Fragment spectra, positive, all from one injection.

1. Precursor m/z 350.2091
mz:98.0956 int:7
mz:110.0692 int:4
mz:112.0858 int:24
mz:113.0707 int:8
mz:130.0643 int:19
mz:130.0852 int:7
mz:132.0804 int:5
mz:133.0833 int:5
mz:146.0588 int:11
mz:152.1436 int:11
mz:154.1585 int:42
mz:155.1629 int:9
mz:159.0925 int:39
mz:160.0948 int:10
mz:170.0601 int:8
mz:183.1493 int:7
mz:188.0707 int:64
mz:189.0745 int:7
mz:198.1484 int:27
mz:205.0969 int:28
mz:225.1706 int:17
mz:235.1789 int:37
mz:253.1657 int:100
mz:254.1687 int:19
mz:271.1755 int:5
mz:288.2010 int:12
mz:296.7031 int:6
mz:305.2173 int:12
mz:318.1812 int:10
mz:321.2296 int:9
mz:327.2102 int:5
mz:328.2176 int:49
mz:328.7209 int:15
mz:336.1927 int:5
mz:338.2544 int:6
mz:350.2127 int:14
Losses from the precursor: CH4O to 318.1812. Low-mass fragments fit 154.1585 C10H20N+, 152.1436 C10H18N+, 98.0956 C6H12N+. No formula scored well. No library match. Elutes at 410 s.

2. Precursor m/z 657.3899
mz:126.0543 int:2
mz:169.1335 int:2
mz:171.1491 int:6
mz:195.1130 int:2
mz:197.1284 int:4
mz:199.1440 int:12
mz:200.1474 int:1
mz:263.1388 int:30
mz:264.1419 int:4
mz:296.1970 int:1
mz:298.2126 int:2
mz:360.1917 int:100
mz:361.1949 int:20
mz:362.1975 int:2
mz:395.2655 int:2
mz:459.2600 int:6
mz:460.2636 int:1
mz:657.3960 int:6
Likely CC(C)C(N)C(=O)NC(C(=O)NC(C(=O)N1CCCC1C(=O)N1CCCC1C(=O)NC(Cc1ccccc1)C(=O)O)C(C)C)C(C)C or a close isomer (C34H52N6O7, [M+H]+). Class: Polypeptides. Estimated probability 0.72. Elutes at 345 s.
Candidates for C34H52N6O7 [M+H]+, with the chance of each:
  CC(C)C(N)C(=O)NC(C(=O)NC(C(=O)N1CCCC1C(=O)N1CCCC1C(=O)NC(Cc1ccccc1)C(=O)O)C(C)C)C(C)C (72%)
  other (28%)
Assigned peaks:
  171.1491: C9H19N2O+
  199.1440: C10H19N2O2+
  459.2600: C24H35N4O5+
  657.3960: C34H53N6O7+ (precursor)

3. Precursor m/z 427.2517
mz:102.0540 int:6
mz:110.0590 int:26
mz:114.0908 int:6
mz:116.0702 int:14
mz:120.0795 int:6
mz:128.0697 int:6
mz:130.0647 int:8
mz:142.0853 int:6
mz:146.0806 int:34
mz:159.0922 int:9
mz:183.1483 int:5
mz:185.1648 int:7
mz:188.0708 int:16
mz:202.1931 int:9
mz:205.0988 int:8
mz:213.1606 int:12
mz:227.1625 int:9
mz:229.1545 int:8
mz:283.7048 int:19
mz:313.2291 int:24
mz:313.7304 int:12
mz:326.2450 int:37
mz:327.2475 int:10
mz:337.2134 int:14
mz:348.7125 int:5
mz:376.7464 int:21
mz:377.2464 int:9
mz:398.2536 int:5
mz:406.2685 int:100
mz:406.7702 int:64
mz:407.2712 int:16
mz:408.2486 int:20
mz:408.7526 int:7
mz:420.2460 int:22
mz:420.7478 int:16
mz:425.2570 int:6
Low-mass fragments fit 116.0702 C5H10NO2+, 102.0540 C4H8NO2+. No formula scored well. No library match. Elutes at 352 s.

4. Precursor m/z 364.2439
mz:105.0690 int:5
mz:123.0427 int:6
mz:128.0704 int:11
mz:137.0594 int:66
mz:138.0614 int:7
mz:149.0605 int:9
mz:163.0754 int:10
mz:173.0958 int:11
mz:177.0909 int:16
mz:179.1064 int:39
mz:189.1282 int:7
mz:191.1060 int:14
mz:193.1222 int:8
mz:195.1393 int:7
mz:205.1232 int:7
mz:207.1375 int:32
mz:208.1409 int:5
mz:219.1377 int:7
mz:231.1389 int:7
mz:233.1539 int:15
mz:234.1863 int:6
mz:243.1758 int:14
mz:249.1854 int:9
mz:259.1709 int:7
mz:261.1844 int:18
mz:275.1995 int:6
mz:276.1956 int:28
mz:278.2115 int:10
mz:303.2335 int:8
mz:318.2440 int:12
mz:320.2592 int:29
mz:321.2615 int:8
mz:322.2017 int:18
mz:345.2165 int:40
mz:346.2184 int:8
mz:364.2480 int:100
Ion formula probably C21H34NO4+. Estimated probability 0.63. Elutes at 429 s.
Assigned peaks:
  105.0690: C8H9+
  123.0427: C7H7O2+
  128.0704: C6H10NO2+
  137.0594: C8H9O2+
  149.0605: C9H9O2+
  163.0754: C10H11O2+
  173.0958: C12H13O+
  177.0909: C11H13O2+
  179.1064: C11H15O2+
  189.1282: C13H17O+
  191.1060: C12H15O2+
  193.1222: C12H17O2+
  205.1232: C13H17O2+
  207.1375: C13H19O2+
  219.1377: C14H19O2+
  231.1389: C15H19O2+
  233.1539: C15H21O2+
  234.1863: C15H24NO+
  243.1758: C17H23O+
  249.1854: C16H25O2+
  261.1844: C17H25O2+
  275.1995: C18H27O2+ loss of C3H7NO2
  276.1956: C17H26NO2+ loss of C4H8O2
  278.2115: C17H28NO2+ loss of C4H6O2
  303.2335: C20H31O2+ loss of CH3NO2
  318.2440: C20H32NO2+ loss of CH2O2
  320.2592: C20H34NO2+ loss of CO2
  322.2017: C18H28NO4+ loss of C3H6
  364.2480: C21H34NO4+ (precursor)

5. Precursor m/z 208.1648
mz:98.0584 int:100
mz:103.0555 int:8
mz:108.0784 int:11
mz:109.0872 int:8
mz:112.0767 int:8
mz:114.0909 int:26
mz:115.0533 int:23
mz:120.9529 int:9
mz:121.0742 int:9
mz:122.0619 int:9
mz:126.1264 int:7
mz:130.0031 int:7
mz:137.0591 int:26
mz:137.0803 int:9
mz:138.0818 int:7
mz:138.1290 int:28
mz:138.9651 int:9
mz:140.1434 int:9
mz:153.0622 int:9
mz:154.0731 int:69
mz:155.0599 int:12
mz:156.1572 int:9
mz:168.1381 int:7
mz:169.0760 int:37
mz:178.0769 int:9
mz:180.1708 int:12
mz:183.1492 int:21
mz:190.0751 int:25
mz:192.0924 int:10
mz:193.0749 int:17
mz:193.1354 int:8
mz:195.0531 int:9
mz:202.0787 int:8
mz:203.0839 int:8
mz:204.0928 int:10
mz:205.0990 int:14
Losses from the precursor: CO to 180.1708. Low-mass fragments fit 140.1434 C9H18N+, 126.1264 C8H16N+. No formula scored well. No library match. Elutes at 430 s.

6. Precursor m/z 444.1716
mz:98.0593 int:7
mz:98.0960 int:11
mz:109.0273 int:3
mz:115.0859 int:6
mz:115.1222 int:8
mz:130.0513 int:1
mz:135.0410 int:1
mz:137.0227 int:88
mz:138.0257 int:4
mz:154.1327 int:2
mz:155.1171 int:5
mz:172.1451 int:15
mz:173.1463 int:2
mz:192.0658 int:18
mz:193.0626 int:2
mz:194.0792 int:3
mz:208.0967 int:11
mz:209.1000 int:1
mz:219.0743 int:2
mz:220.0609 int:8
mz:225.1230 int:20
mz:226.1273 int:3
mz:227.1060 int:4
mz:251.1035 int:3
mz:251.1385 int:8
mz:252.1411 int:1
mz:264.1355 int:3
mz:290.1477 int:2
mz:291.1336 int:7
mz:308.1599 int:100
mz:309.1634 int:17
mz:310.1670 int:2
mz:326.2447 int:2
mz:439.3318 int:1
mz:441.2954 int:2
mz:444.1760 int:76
[M+H]+ of C22H25N3O7, probably Photobactin, CC1OC(c2cccc(O)c2O)=NC1C(=O)NCCCCNC(=O)c1cccc(O)c1O. Class: Benzene and substituted derivatives. Estimated probability 0.76. Elutes at 422 s.
Candidates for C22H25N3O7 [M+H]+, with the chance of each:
  Photobactin, CC1OC(c2cccc(O)c2O)=NC1C(=O)NCCCCNC(=O)c1cccc(O)c1O (76%)
  other (24%)
Assigned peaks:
  98.0593: C5H8NO+
  98.0960: C6H12N+
  115.0859: C5H11N2O+
  115.1222: C6H15N2+
  137.0227: C7H5O3+
  155.1171: C8H15N2O+
  192.0658: C10H10NO3+
  208.0967: C11H14NO3+
  220.0609: C11H10NO4+
  225.1230: C11H17N2O3+
  251.1385: C13H19N2O3+
  444.1760: C22H26N3O7+ (precursor)

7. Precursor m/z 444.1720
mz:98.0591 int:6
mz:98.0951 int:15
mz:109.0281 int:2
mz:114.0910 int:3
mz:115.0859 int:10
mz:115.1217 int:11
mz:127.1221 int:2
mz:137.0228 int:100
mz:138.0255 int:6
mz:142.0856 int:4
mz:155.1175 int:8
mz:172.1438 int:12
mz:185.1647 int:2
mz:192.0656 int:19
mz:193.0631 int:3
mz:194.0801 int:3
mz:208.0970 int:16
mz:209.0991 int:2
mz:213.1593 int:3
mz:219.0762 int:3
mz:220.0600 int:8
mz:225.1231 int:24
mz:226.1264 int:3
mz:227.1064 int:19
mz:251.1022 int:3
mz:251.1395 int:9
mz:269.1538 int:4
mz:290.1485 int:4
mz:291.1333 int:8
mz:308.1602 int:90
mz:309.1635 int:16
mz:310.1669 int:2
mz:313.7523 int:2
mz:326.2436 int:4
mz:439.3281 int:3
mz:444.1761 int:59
[M+H]+ of C22H25N3O7, probably Photobactin, CC1OC(c2cccc(O)c2O)=NC1C(=O)NCCCCNC(=O)c1cccc(O)c1O. Class: Benzene and substituted derivatives. Estimated probability 0.75. Elutes at 419 s.
Candidates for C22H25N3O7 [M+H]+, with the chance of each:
  Photobactin, CC1OC(c2cccc(O)c2O)=NC1C(=O)NCCCCNC(=O)c1cccc(O)c1O (75%)
  other (25%)
Assigned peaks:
  98.0591: C5H8NO+
  98.0951: C6H12N+
  115.0859: C5H11N2O+
  115.1217: C6H15N2+
  137.0228: C7H5O3+
  155.1175: C8H15N2O+
  172.1438: C8H18N3O+
  192.0656: C10H10NO3+
  208.0970: C11H14NO3+
  220.0600: C11H10NO4+
  225.1231: C11H17N2O3+
  227.1064: C15H15O2+
  269.1538: C18H21O2+
  290.1485: C15H20N3O3+
  444.1761: C22H26N3O7+ (precursor)

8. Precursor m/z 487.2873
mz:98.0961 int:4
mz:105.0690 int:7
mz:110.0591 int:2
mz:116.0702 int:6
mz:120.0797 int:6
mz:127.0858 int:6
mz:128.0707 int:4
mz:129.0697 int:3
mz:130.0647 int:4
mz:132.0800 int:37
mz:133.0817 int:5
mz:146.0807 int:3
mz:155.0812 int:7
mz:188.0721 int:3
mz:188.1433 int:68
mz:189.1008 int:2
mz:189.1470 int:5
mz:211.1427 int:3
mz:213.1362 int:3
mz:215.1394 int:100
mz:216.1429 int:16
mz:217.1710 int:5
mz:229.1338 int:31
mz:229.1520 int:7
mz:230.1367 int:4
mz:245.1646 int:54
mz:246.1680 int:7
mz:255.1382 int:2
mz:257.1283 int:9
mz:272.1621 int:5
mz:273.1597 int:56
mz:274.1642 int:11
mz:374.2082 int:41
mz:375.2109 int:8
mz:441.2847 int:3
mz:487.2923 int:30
Likely formula C26H38N4O5 ([M+H]+, ion C26H39N4O5+). Estimated probability 0.77. Elutes at 390 s.
Assigned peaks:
  98.0961: C6H12N+
  105.0690: C8H9+
  116.0702: C5H10NO2+
  120.0797: C8H10N+
  127.0858: C6H11N2O+
  128.0707: C6H10NO2+
  130.0647: C9H8N+
  132.0800: C9H10N+
  155.0812: C7H11N2O2+
  188.1433: C13H18N+
  217.1710: C14H21N2+
  229.1338: C14H17N2O+
  229.1520: C11H21N2O3+
  245.1646: C15H21N2O+
  273.1597: C16H21N2O2+
  487.2923: C26H39N4O5+ (precursor)

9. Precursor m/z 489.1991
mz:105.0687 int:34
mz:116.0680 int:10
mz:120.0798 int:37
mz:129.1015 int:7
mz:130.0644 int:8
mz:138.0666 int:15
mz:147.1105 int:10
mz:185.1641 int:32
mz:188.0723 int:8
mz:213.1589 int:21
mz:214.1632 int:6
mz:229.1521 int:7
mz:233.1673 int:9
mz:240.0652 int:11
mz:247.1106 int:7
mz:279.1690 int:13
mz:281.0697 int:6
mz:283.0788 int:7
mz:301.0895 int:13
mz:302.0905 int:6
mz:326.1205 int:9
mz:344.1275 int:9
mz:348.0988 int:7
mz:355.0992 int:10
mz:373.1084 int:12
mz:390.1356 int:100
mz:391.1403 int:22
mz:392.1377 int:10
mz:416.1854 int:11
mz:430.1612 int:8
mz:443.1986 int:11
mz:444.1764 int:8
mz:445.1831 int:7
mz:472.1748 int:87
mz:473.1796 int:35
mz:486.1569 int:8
Losses from the precursor: NH3 to 472.1748. Low-mass fragments fit 147.1105 C6H15N2O2+, 116.0680 C5H10NO2+. Tentative formulas, best first: C28H29N2O6+ (100% of fragment height); C23H34N2NaO6S+ (100% of fragment height). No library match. Elutes at 432 s.

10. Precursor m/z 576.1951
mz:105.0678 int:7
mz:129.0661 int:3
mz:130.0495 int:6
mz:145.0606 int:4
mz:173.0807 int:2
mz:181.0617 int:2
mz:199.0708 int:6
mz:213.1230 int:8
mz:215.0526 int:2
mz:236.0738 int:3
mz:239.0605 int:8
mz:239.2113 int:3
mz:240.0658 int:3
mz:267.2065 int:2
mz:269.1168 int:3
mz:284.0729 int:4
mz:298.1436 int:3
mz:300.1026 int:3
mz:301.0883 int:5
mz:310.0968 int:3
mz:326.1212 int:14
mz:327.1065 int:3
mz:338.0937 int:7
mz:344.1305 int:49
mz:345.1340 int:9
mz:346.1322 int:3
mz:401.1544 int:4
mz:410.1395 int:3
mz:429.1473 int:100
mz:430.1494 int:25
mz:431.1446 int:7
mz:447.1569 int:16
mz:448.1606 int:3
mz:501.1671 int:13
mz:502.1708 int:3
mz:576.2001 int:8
Losses from the precursor: C2H5NO2 to 501.1671, C5H7NO3 to 447.1569. Tentative formulas, best first: C30H30N3O9+ (100% of fragment height). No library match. Elutes at 417 s.

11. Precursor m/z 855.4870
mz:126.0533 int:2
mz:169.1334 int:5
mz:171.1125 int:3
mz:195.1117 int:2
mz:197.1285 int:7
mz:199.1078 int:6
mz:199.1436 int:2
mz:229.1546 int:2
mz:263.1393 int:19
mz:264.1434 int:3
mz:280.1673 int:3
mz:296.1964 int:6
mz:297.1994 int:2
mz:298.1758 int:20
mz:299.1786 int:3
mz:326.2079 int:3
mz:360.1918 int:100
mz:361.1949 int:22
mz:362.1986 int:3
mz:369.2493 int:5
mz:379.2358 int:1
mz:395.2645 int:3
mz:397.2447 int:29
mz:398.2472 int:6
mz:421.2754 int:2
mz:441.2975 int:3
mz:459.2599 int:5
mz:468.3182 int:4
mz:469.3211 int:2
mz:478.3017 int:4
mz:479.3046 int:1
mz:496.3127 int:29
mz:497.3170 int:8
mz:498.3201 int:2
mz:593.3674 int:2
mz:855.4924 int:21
Tentatively CC(C)C(NC(=O)C(NC(=O)C1CCCN1C(=O)C(N)C(C)O)C(C)C)C(=O)NC(C(=O)N1CCCC1C(=O)N1CCCC1C(=O)NC(Cc1ccccc1)C(=O)O)C(C)C or a related isomer (C43H66N8O10, [M+H]+). Class: Polypeptides. Estimated probability 0.61. Elutes at 363 s.
Candidates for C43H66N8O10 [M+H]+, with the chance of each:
  CC(C)C(NC(=O)C(NC(=O)C1CCCN1C(=O)C(N)C(C)O)C(C)C)C(=O)NC(C(=O)N1CCCC1C(=O)N1CCCC1C(=O)NC(Cc1ccccc1)C(=O)O)C(C)C (61%)
  other (39%)
Assigned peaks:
  169.1334: C9H17N2O+
  197.1285: C10H17N2O2+
  199.1078: C9H15N2O3+
  855.4924: C43H67N8O10+ (precursor)

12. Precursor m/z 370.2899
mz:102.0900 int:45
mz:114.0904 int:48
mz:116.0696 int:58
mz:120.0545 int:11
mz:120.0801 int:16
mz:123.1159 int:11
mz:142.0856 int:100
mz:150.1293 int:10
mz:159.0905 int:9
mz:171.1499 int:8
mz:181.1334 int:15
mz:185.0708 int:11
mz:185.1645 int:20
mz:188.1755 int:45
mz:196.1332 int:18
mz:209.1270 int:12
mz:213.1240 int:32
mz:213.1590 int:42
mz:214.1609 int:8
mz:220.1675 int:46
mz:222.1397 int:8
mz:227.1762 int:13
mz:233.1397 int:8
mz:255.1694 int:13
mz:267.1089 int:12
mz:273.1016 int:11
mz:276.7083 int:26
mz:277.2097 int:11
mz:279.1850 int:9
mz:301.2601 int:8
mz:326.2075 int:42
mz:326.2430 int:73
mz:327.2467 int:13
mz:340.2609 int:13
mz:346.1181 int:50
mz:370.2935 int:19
Ion formula probably C21H40NO4+. Estimated probability 0.60. Elutes at 333 s.
Assigned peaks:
  102.0900: C5H12NO+
  114.0904: C6H12NO+
  116.0696: C5H10NO2+
  120.0801: C8H10N+
  123.1159: C9H15+
  142.0856: C7H12NO2+
  196.1332: C11H18NO2+
  370.2935: C21H40NO4+ (precursor)

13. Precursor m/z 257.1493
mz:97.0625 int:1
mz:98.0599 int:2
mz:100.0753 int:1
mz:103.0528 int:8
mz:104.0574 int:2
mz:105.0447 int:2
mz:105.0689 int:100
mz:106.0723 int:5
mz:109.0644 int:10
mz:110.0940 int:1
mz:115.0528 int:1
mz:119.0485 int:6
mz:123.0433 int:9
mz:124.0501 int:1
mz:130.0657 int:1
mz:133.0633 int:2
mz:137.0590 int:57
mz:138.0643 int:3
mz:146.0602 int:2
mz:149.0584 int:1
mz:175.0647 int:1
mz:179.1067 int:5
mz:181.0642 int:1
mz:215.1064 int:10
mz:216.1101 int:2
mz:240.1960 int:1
Tentative formulas, best first: C12H21N2O4+ (89% of fragment height). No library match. Elutes at 375 s.

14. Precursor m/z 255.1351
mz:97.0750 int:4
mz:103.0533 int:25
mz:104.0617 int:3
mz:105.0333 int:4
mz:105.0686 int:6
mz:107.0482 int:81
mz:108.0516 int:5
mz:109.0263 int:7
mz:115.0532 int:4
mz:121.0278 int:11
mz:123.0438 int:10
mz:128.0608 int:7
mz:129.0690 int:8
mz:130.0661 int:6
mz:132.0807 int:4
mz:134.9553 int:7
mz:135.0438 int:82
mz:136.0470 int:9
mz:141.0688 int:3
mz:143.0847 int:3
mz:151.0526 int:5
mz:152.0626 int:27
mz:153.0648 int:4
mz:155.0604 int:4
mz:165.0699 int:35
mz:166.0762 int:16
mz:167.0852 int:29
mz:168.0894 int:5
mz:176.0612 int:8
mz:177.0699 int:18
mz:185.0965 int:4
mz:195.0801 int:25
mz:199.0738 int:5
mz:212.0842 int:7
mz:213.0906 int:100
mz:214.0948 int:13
Reads as calcium adduct ion (CaC14H24Na+). Estimated probability 0.52. Elutes at 389 s.

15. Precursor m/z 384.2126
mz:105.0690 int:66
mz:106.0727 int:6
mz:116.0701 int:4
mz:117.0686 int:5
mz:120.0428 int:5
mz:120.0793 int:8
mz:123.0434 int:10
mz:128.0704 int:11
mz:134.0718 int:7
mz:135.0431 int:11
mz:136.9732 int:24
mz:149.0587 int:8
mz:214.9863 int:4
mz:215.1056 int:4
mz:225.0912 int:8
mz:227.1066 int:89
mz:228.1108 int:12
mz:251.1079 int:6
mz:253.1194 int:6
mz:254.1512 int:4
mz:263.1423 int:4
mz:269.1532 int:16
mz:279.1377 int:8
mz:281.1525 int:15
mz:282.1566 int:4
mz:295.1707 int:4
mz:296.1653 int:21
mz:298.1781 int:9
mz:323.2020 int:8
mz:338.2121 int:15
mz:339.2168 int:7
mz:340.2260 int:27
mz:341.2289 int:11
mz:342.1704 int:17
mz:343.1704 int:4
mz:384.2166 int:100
Reads as metal adduct ion. Estimated probability 0.61. Elutes at 402 s.

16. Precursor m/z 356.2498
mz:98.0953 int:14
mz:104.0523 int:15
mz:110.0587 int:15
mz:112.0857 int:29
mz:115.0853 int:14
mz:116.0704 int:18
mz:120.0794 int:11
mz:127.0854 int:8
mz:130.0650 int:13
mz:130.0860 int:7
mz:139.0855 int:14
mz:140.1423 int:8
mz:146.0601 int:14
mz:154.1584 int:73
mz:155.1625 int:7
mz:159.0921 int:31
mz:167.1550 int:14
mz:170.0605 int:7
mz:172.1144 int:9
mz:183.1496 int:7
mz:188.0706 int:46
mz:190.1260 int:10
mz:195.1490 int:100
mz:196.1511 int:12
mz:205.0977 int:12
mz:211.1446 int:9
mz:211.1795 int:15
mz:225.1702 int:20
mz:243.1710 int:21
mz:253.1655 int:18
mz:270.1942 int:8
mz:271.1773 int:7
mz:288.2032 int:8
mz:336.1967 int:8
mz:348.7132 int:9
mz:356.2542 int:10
Low-mass fragments fit 167.1550 C10H19N2+, 154.1584 C10H20N+, 140.1423 C9H18N+, 116.0704 C5H10NO2+, 115.0853 C5H11N2O+, 98.0953 C6H12N+. No formula scored well. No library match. Elutes at 349 s.

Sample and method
Species: Photorhabdus or Xenorhabdus
MS platform: impact
Preparation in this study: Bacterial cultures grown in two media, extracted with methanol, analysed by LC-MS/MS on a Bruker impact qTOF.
Study design: A screen of 114 Photorhabdus and Xenorhabdus strains from Thailand, each extracted with methanol after growth in two different media. The aim is to profile the secondary metabolites of the strains.
This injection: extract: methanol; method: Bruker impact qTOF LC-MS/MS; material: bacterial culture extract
Dataset: PhotoXeno Thai screen
MassIVE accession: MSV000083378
